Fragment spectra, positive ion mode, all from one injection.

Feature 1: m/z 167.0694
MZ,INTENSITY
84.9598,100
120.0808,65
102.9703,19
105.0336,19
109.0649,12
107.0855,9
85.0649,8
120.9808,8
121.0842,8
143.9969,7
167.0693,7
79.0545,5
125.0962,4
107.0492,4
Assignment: Low-mass fragments fit 107.0855 C8H11+, 79.0545 C6H7+. No formula scored well. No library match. Eluted at 31 s.

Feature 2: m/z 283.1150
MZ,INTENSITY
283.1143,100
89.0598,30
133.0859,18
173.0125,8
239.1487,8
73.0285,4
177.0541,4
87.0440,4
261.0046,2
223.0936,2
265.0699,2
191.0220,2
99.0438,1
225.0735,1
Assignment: Tentative composition C12H20NaO6+. Eluted at 31 s.
Fragment ions: 283.1143: C12H20NaO6+ precursor; 225.0735: C9H14NaO5+; 223.0936: C10H16NaO4+; 177.0541: C10H9O3+; 133.0859: C6H13O3+; 99.0438: C5H7O2+; 89.0598: C4H9O2+; 87.0440: C4H7O2+; 73.0285: C3H5O2+

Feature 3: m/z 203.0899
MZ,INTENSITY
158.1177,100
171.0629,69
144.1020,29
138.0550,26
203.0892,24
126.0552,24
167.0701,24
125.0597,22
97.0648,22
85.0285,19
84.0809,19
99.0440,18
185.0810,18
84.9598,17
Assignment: Mass differences fit CH4O to 171.0629, 2 H2O to 167.0701. Low-mass fragments fit 85.0285 C4H5O2+, 84.0809 C5H10N+. Possible markers: 84.0809 (lysine or pipecolate immonium). No formula scored well. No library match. Eluted at 31 s.

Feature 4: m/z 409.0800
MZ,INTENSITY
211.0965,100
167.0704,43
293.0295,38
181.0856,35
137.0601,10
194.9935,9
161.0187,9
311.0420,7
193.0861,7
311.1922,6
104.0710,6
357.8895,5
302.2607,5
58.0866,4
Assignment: Candidate ion formulas, none certain: C17H18N2O8P+, score 0.54. The first would be C17H17N2O8P as [M+H]+. If C17H18N2O8P+: main product ions: 311.0420 C12H12N2O6P+, 211.0965 C11H15O4+, 193.0861 C11H13O3+, 181.0856 C10H13O3+, 167.0704 C9H11O3+, 161.0187 C4H5N2O5+, 137.0601 C8H9O2+, 104.0710 C4H10NO2+. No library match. Eluted at 32 s.

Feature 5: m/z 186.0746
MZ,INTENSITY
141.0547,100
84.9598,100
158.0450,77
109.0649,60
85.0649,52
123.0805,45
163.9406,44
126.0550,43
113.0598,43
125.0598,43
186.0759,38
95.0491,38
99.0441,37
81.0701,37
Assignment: Low-mass fragments fit 81.0701 C6H9+. No formula scored well. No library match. Eluted at 32 s.

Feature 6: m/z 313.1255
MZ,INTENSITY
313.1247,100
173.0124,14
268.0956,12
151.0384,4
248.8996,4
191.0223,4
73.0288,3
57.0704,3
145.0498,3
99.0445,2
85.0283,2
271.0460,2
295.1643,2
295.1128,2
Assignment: Low-mass fragments fit 99.0445 C5H7O2+, 85.0283 C4H5O2+, 73.0288 C3H5O2+, 57.0704 C4H9+. No formula scored well. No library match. Eluted at 33 s.

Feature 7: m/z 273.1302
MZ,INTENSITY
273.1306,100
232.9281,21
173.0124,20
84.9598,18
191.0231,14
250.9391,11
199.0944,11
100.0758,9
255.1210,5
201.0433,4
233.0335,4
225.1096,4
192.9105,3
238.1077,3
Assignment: Tentative composition C11H22NaO6+. A better scan would help confirm this. Eluted at 33 s.

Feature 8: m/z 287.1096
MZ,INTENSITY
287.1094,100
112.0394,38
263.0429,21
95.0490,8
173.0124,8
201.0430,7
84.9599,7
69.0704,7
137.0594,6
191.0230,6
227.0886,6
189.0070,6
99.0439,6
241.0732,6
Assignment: Mass differences fit C2H4O2 to 227.0886. Low-mass fragments fit 112.0394 C5H6NO2+, 69.0704 C5H9+. No formula scored well. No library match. Eluted at 33 s.

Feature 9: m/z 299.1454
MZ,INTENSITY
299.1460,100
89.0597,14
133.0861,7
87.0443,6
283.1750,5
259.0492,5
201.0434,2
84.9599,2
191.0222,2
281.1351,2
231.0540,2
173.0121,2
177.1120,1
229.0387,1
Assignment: Tentative composition C13H24NaO6+. A better scan would help confirm this. Eluted at 34 s.
Fragment ions: 299.1460: C13H24NaO6+ precursor; 281.1351: C13H22NaO5+; 177.1120: C8H17O4+; 133.0861: C6H13O3+; 89.0597: C4H9O2+; 87.0443: C4H7O2+

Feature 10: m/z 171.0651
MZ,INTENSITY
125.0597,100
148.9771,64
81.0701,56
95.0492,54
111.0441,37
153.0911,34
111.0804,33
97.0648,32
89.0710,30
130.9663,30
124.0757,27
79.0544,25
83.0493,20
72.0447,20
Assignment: C8H11O4+; most likely C8H10O4 as [M+H]+. No structure assigned. Eluted at 34 s.
Fragment ions: 125.0597: C7H9O2+; 111.0441: C6H7O2+; 97.0648: C6H9O+; 95.0492: C6H7O+; 83.0493: C5H7O+; 81.0701: C6H9+; 79.0544: C6H7+

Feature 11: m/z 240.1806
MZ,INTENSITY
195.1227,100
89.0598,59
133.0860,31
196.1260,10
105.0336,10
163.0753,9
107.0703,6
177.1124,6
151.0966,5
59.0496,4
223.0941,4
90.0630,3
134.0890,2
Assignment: Likely 3,6,9,12-Tetraoxatetradecan-1-ol, CCOCCOCCOCCOCCO (C10H22O5, [M+NH4]+). Likely class: Organooxygen compounds. Eluted at 34 s.
Fragment ions: 195.1227: C8H19O5+; 177.1124: C8H17O4+; 151.0966: C6H15O4+; 107.0703: C4H11O3+; 89.0598: C4H9O2+; 59.0496: C3H7O+
Ranked candidates for C10H22O5 [M+NH4]+: 3,6,9,12-Tetraoxatetradecan-1-ol, CCOCCOCCOCCOCCO (0.73); none of these (0.27)

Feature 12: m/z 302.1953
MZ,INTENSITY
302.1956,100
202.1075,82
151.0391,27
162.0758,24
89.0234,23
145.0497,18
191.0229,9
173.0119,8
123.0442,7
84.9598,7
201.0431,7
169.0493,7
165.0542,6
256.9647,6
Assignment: Tentative composition C15H28NO5+. Eluted at 34 s.
Fragment ions: 302.1956: C15H28NO5+ precursor; 202.1075: C9H16NO4+; 165.0542: C9H9O3+; 162.0758: C6H12NO4+; 151.0391: C8H7O3+; 145.0497: C6H9O4+; 123.0442: C7H7O2+; 89.0234: C3H5O3+
Ranked candidates for C15H27NO5 [M+H]+: CC1(C)CC(O)CC(C)(C)N1CCOC(=O)CCC(=O)O (0.22); CC1(C)CC(O)CC(C)(C)N1CCOC(=O)CCOC=O (0.08); none of these (0.70)

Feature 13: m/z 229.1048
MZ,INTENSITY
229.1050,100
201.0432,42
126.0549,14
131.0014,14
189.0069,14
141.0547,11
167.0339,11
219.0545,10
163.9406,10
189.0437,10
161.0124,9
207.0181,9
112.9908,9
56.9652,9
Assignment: Tentative composition C9H18NaO5+. A better scan would help confirm this. Eluted at 35 s.

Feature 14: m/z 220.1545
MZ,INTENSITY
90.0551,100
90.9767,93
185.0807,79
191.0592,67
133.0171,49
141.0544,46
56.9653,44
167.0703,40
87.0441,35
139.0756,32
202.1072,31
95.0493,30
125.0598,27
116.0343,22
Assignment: Tentative composition C10H22NO4+. A better scan would help confirm this. Eluted at 35 s.

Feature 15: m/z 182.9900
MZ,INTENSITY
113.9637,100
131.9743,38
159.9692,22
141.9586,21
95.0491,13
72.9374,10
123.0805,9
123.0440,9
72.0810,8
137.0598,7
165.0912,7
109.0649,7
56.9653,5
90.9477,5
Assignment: Likely inorganic or metal-containing ion. A better scan would help confirm this. Eluted at 35 s.

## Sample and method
Organism or sample type: Homo sapiens
Acquired on: Q Exactive
Study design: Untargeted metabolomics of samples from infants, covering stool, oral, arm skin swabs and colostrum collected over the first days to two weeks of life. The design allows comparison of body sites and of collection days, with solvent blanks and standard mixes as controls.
Run details: material: oral cavity swab; method: C18 reverse phase, positive ESI, Q Exactive; time: day 1; extract: ethanol-water (9:1)
